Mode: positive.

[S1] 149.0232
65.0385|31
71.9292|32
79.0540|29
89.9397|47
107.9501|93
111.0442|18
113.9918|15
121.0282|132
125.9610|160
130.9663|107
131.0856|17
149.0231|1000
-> Reads as inorganic or metal-containing ion. Elutes at 454 s.

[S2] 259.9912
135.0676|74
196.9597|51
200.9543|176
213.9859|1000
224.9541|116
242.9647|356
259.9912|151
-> [M+H]+ of C9H10BrNO3, probably 3-Bromo-tyrosine, NC(Cc1ccc(O)c(Br)c1)C(=O)O. Class: Carboxylic acids and derivatives. Elutes at 454 s.
Ranked candidates for C9H10BrNO3 [M+H]+: 3-Bromo-tyrosine, NC(Cc1ccc(O)c(Br)c1)C(=O)O: 0.75; not listed: 0.25
Assigned peaks: 196.9597: C8H6BrO+; 200.9543: C7H6BrO2+; 213.9859: C8H9BrNO+; 224.9541: C9H6BrO2+; 242.9647: C9H8BrO3+; 259.9912: C9H11BrNO3+ (precursor)

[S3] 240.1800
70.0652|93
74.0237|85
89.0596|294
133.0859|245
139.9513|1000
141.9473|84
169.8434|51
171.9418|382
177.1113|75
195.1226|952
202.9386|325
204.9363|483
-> Ion formula C10H26NO5+; adduct and structure open. This scan alone may not settle the call. Much of the strong signal is not assigned to this ion. Elutes at 455 s.

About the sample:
Species: Homo sapiens
Method: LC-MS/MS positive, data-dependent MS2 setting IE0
Material: serum
Study: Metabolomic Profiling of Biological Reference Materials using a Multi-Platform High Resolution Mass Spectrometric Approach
